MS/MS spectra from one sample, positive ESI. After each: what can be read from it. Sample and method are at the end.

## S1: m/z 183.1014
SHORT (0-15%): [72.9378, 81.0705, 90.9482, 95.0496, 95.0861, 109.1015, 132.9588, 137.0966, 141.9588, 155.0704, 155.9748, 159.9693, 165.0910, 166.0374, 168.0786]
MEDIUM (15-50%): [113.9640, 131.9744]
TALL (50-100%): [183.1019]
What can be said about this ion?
Ion C10H15O3+, likely [M+H]+ of C10H14O3; structure open. Retention 33 s.

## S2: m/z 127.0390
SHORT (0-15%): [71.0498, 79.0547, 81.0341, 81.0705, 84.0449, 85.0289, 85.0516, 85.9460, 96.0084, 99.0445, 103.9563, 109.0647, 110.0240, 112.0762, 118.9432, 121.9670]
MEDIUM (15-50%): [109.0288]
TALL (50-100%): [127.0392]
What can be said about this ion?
The ion is C6H7O3+. This scan alone may not settle the call. Retention 37 s.
Assigned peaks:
  m/z 127.0392 C6H7O3+ (precursor)
  m/z 109.0288 C6H5O2+ loss of H2O
  m/z 99.0445 C5H7O2+ loss of CO
  m/z 85.0289 C4H5O2+ loss of C2H2O
  m/z 81.0341 C5H5O+ loss of CH2O2
  m/z 71.0498 C4H7O+ loss of C2O2

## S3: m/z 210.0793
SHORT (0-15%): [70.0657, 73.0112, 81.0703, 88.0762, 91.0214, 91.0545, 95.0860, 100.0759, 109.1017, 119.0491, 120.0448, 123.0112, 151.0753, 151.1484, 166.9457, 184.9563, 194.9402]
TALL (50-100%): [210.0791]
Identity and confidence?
Best ion formula, uncertain: C7H16NO4S+. Retention 41 s.
Assigned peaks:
  m/z 210.0791 C7H16NO4S+ (precursor)
  m/z 123.0112 C3H7O3S+ loss of C4H9NO
  m/z 120.0448 C7H6NO+ loss of H10O3S
  m/z 100.0759 C5H10NO+
  m/z 95.0860 C7H11+
  m/z 91.0545 C7H7+
  m/z 91.0214 C3H7OS+
  m/z 88.0762 C4H10NO+
  m/z 81.0703 C6H9+
  m/z 73.0112 C3H5S+
  m/z 70.0657 C4H8N+

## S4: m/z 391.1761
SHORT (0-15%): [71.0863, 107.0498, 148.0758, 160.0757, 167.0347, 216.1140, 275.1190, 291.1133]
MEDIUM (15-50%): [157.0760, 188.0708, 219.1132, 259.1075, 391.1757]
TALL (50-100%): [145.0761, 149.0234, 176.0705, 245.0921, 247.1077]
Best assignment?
Best ion formula, uncertain: C22H23N4O3+. Retention 41 s.
Assigned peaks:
  m/z 391.1757 C22H23N4O3+ (precursor)
  m/z 291.1133 C18H15N2O2+
  m/z 275.1190 C18H15N2O+
  m/z 259.1075 C14H15N2O3+
  m/z 247.1077 C13H15N2O3+
  m/z 245.0921 C13H13N2O3+
  m/z 219.1132 C12H15N2O2+
  m/z 216.1140 C12H14N3O+
  m/z 188.0708 C11H10NO2+
  m/z 176.0705 C10H10NO2+
  m/z 160.0757 C10H10NO+
  m/z 157.0760 C10H9N2+
  m/z 149.0234 C8H5O3+
  m/z 148.0758 C9H10NO+
  m/z 145.0761 C9H9N2+
  m/z 107.0498 C7H7O+
  m/z 71.0863 C5H11+

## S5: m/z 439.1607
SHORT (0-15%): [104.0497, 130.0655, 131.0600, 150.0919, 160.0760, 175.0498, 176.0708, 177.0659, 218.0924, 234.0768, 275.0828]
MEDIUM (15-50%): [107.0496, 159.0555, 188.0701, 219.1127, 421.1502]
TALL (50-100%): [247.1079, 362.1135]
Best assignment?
[M+H]+ of C22H22N4O6; a weak lead is O-thaxtomin A, CN1C(=O)C(O)(Cc2ccccc2O)N(C)C(=O)C1Cc1c[nH]c2cccc([N+](=O)[O-])c12 or something close to it. Class: Carboxylic acids and derivatives. Retention 42 s.
Assigned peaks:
  m/z 362.1135 C20H16N3O4+ loss of C2H7NO2
  m/z 275.0828 C17H11N2O2+
  m/z 247.1079 C13H15N2O3+
  m/z 234.0768 C12H12NO4+
  m/z 219.1127 C12H15N2O2+
  m/z 218.0924 C11H12N3O2+
  m/z 188.0701 C11H10NO2+
  m/z 177.0659 C9H9N2O2+
  m/z 176.0708 C10H10NO2+
  m/z 175.0498 C9H7N2O2+
  m/z 160.0760 C10H10NO+
  m/z 159.0555 C9H7N2O+
  m/z 150.0919 C9H12NO+
  m/z 131.0600 C8H7N2+
  m/z 130.0655 C9H8N+
  m/z 107.0496 C7H7O+
  m/z 104.0497 C7H6N+

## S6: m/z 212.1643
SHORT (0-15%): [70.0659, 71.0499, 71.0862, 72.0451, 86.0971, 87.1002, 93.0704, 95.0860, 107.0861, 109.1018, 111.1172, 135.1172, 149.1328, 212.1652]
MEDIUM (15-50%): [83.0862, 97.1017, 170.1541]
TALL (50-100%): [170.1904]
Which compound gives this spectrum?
Best ion formula, uncertain: C12H22NO2+. Retention 45 s.
Assigned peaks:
  m/z 212.1652 C12H22NO2+ (precursor)
  m/z 170.1541 C10H20NO+ loss of C2H2O
  m/z 149.1328 C11H17+ loss of CH5NO2
  m/z 135.1172 C10H15+ loss of C2H7NO2
  m/z 111.1172 C8H15+
  m/z 109.1018 C8H13+
  m/z 107.0861 C8H11+
  m/z 97.1017 C7H13+
  m/z 95.0860 C7H11+
  m/z 93.0704 C7H9+
  m/z 86.0971 C5H12N+
  m/z 83.0862 C6H11+
  m/z 72.0451 C3H6NO+
  m/z 71.0862 C5H11+
  m/z 71.0499 C4H7O+
  m/z 70.0659 C4H8N+

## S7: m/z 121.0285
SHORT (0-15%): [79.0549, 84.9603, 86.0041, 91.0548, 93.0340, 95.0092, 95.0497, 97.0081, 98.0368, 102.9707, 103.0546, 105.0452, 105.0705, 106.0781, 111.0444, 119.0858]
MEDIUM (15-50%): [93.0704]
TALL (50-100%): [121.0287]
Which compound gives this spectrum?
The ion is C7H5O2+. Retention 46 s.

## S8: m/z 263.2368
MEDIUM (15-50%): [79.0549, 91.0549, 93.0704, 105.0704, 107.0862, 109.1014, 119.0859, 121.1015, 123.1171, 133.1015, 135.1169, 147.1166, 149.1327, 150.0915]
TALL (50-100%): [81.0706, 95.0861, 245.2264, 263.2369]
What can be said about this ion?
Ion C18H31O+, likely [M+H-H2O]+ of C18H32O2; structure open. Class: Fatty Acyls. Retention 47 s.
Assigned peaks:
  m/z 263.2369 C18H31O+ (precursor)
  m/z 245.2264 C18H29+ loss of H2O
  m/z 149.1327 C11H17+
  m/z 147.1166 C11H15+
  m/z 135.1169 C10H15+
  m/z 133.1015 C10H13+
  m/z 123.1171 C9H15+
  m/z 121.1015 C9H13+
  m/z 119.0859 C9H11+
  m/z 109.1014 C8H13+
  m/z 107.0862 C8H11+
  m/z 105.0704 C8H9+
  m/z 95.0861 C7H11+
  m/z 93.0704 C7H9+
  m/z 91.0549 C7H7+
  m/z 81.0706 C6H9+
  m/z 79.0549 C6H7+

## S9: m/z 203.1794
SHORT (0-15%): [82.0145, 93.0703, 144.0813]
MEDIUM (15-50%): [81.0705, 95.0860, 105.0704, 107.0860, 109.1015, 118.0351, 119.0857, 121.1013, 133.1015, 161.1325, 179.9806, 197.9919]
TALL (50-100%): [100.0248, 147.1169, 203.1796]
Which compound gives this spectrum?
The ion is C15H23+. Retention 49 s.
Assigned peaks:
  m/z 203.1796 C15H23+ (precursor)
  m/z 161.1325 C12H17+ loss of C3H6
  m/z 147.1169 C11H15+ loss of C4H8
  m/z 133.1015 C10H13+ loss of C5H10
  m/z 121.1013 C9H13+ loss of C6H10
  m/z 119.0857 C9H11+ loss of C6H12
  m/z 109.1015 C8H13+ loss of C7H10
  m/z 107.0860 C8H11+ loss of C7H12
  m/z 105.0704 C8H9+ loss of C7H14
  m/z 95.0860 C7H11+
  m/z 93.0703 C7H9+
  m/z 81.0705 C6H9+

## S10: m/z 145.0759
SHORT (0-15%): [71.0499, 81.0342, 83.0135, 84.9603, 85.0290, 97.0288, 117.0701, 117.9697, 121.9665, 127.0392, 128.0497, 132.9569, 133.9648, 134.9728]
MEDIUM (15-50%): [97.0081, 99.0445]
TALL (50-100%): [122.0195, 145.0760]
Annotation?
Small ions: 117.0701 C9H9+, 85.0290 C4H5O2+. Retention 50 s.

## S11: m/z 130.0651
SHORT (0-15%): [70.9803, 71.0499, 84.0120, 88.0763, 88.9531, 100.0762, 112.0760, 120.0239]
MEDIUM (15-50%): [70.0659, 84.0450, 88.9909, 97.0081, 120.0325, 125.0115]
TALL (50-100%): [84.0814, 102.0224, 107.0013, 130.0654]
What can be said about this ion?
Best ion formula, uncertain: C9H8N+. This spectrum alone may not be enough to confirm it. Some main peaks are unassigned, so the spectrum may be mixed. Retention 51 s.

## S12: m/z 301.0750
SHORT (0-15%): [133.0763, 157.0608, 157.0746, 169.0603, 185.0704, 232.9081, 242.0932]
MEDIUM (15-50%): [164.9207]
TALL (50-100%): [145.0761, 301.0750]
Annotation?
Small ions: 145.0761 C9H9N2+, 133.0763 C8H9N2+. Retention 52 s.

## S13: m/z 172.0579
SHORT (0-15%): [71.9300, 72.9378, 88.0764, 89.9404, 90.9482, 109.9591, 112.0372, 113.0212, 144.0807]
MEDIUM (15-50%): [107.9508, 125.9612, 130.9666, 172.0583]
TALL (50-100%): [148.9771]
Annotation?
The ion is C5H11NNaO4+. This ion alone may not settle the call. Some main peaks are unassigned, so the spectrum may be mixed. Retention 56 s.

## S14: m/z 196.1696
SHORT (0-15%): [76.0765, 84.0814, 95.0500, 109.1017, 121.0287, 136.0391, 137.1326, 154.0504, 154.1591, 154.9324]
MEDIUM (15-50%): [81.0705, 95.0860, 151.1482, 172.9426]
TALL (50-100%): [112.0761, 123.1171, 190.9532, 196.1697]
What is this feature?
Best ion formula, uncertain: C12H22NO+. Retention 57 s.
Assigned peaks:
  m/z 196.1697 C12H22NO+ (precursor)
  m/z 154.1591 C10H20N+ loss of C2H2O
  m/z 151.1482 C11H19+ loss of CH3NO
  m/z 137.1326 C10H17+ loss of C2H5NO
  m/z 123.1171 C9H15+ loss of C3H7NO
  m/z 112.0761 C6H10NO+ loss of C6H12
  m/z 109.1017 C8H13+ loss of C4H9NO
  m/z 95.0860 C7H11+
  m/z 95.0500 C6H7O+
  m/z 84.0814 C5H10N+
  m/z 81.0705 C6H9+
  m/z 76.0765 C3H10NO+

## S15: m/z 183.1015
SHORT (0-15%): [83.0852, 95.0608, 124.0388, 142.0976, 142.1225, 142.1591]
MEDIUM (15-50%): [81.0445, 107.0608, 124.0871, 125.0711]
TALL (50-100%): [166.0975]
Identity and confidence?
Small ions: 166.0975 C8H12N3O+, 142.0976 C6H12N3O+, 125.0711 C6H9N2O+, 124.0871 C6H10N3+, 107.0608 C6H7N2+. Retention 60 s.

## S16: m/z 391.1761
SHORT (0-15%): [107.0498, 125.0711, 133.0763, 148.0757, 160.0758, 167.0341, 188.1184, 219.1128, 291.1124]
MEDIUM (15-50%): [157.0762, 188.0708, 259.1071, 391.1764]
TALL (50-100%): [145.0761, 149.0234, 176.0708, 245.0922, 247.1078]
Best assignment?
Best ion formula, uncertain: C22H23N4O3+. Retention 66 s.
Assigned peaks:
  m/z 391.1764 C22H23N4O3+ (precursor)
  m/z 247.1078 C13H15N2O3+
  m/z 245.0922 C13H13N2O3+
  m/z 219.1128 C12H15N2O2+
  m/z 188.1184 C11H14N3+
  m/z 188.0708 C11H10NO2+
  m/z 176.0708 C10H10NO2+
  m/z 160.0758 C10H10NO+
  m/z 157.0762 C10H9N2+
  m/z 149.0234 C8H5O3+
  m/z 148.0757 C9H10NO+
  m/z 145.0761 C9H9N2+
  m/z 133.0763 C8H9N2+
  m/z 125.0711 C6H9N2O+
  m/z 107.0498 C7H7O+

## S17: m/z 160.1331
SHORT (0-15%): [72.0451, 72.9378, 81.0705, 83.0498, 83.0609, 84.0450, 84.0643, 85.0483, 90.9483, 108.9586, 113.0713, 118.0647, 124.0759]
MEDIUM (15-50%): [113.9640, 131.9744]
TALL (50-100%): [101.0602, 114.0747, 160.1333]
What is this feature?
Best ion formula, uncertain: C8H18NO2+. Retention 67 s.

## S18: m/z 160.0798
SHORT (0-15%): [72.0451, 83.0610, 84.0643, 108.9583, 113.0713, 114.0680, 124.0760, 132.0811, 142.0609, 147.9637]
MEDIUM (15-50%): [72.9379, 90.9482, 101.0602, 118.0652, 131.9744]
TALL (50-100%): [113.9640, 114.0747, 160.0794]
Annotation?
Best ion formula, uncertain: C6H11N2O3+. The selected precursor is its M+1 isotope peak. Retention 69 s.

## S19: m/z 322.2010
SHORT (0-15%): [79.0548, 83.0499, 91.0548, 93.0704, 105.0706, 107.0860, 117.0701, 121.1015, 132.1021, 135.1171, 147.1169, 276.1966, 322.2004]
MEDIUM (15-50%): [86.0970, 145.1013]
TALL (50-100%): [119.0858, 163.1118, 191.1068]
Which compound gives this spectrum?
[M+H]+ of C18H27NO4; a weak lead is CFA-L-isoleucine, CCC1C=C(C(=O)NC(C(=O)O)C(C)CC)C2CCC(=O)C2C1 or something close to it. Class: Carboxylic acids and derivatives. Retention 71 s.
Assigned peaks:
  m/z 322.2004 C18H28NO4+ (precursor)
  m/z 276.1966 C17H26NO2+ loss of CH2O2
  m/z 191.1068 C12H15O2+
  m/z 163.1118 C11H15O+
  m/z 147.1169 C11H15+
  m/z 145.1013 C11H13+
  m/z 135.1171 C10H15+
  m/z 132.1021 C6H14NO2+
  m/z 121.1015 C9H13+
  m/z 119.0858 C9H11+
  m/z 117.0701 C9H9+
  m/z 107.0860 C8H11+
  m/z 105.0706 C8H9+
  m/z 93.0704 C7H9+
  m/z 91.0548 C7H7+
  m/z 86.0970 C5H12N+
  m/z 79.0548 C6H7+
Structure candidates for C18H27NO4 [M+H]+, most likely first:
  CFA-L-isoleucine, CCC1C=C(C(=O)NC(C(=O)O)C(C)CC)C2CCC(=O)C2C1 0.56
  not listed 0.44

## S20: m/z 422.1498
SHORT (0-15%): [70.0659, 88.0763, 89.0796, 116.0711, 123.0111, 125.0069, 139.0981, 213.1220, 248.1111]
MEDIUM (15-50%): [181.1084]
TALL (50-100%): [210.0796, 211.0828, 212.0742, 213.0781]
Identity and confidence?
Small ions: 139.0981 C6H11N4+, 88.0763 C4H10NO+. Retention 75 s.

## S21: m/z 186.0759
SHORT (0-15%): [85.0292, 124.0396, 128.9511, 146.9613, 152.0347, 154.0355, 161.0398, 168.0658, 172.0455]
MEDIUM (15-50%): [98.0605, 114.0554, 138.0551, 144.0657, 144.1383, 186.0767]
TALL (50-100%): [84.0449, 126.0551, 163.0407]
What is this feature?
Ion C8H12NO4+, likely [M+H]+ of C8H11NO4; structure open. Retention 84 s.
Assigned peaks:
  m/z 186.0767 C8H12NO4+ (precursor)
  m/z 168.0658 C8H10NO3+ loss of H2O
  m/z 152.0347 C7H6NO3+ loss of CH6O
  m/z 144.0657 C6H10NO3+ loss of C2H2O
  m/z 138.0551 C7H8NO2+ loss of CH4O2
  m/z 126.0551 C6H8NO2+ loss of C2H4O2
  m/z 124.0396 C6H6NO2+ loss of C2H6O2
  m/z 114.0554 C5H8NO2+ loss of C3H4O2
  m/z 98.0605 C5H8NO+ loss of C3H4O3
  m/z 85.0292 C4H5O2+
  m/z 84.0449 C4H6NO+

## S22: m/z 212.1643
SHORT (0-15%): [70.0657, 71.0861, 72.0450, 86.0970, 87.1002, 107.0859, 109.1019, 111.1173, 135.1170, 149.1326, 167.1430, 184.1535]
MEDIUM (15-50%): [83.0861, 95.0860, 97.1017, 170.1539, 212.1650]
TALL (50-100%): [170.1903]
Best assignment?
Best ion formula, uncertain: C12H22NO2+. Retention 90 s.
Assigned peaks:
  m/z 212.1650 C12H22NO2+ (precursor)
  m/z 170.1539 C10H20NO+ loss of C2H2O
  m/z 167.1430 C11H19O+ loss of CH3NO
  m/z 149.1326 C11H17+ loss of CH5NO2
  m/z 135.1170 C10H15+ loss of C2H7NO2
  m/z 111.1173 C8H15+
  m/z 109.1019 C8H13+
  m/z 107.0859 C8H11+
  m/z 97.1017 C7H13+
  m/z 95.0860 C7H11+
  m/z 86.0970 C5H12N+
  m/z 83.0861 C6H11+
  m/z 72.0450 C3H6NO+
  m/z 71.0861 C5H11+
  m/z 70.0657 C4H8N+

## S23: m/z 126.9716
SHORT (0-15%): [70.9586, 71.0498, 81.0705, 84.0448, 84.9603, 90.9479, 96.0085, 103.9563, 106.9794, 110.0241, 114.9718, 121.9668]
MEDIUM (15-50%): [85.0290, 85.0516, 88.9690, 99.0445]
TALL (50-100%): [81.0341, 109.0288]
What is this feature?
No confident match or formula. Retention 90 s.

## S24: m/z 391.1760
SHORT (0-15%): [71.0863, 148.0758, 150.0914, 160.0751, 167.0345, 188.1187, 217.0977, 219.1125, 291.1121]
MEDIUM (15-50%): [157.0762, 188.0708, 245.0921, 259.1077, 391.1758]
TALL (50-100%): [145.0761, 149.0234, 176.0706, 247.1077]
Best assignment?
Best ion formula, uncertain: C22H23N4O3+. Retention 91 s.
Assigned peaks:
  m/z 391.1758 C22H23N4O3+ (precursor)
  m/z 259.1077 C14H15N2O3+
  m/z 247.1077 C13H15N2O3+
  m/z 245.0921 C13H13N2O3+
  m/z 219.1125 C12H15N2O2+
  m/z 217.0977 C12H13N2O2+
  m/z 188.1187 C11H14N3+
  m/z 188.0708 C11H10NO2+
  m/z 176.0706 C10H10NO2+
  m/z 157.0762 C10H9N2+
  m/z 150.0914 C9H12NO+
  m/z 149.0234 C8H5O3+
  m/z 148.0758 C9H10NO+
  m/z 145.0761 C9H9N2+
  m/z 71.0863 C5H11+

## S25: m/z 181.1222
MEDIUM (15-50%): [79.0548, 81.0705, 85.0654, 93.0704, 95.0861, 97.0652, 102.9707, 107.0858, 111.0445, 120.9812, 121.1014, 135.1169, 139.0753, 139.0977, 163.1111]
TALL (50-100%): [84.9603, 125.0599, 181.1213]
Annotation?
The ion is C11H17O2+. Retention 93 s.
Assigned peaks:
  m/z 181.1213 C11H17O2+ (precursor)
  m/z 163.1111 C11H15O+ loss of H2O
  m/z 139.0753 C8H11O2+ loss of C3H6
  m/z 135.1169 C10H15+ loss of CH2O2
  m/z 125.0599 C7H9O2+ loss of C4H8
  m/z 121.1014 C9H13+ loss of C2H4O2
  m/z 111.0445 C6H7O2+ loss of C5H10
  m/z 107.0858 C8H11+ loss of C3H6O2
  m/z 97.0652 C6H9O+ loss of C5H8O
  m/z 95.0861 C7H11+ loss of C4H6O2
  m/z 93.0704 C7H9+ loss of C4H8O2
  m/z 85.0654 C5H9O+ loss of C6H8O
  m/z 81.0705 C6H9+
  m/z 79.0548 C6H7+

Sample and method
Mass spectrometer: Q Exactive
Run type: medium control
Extract: methanol
Study: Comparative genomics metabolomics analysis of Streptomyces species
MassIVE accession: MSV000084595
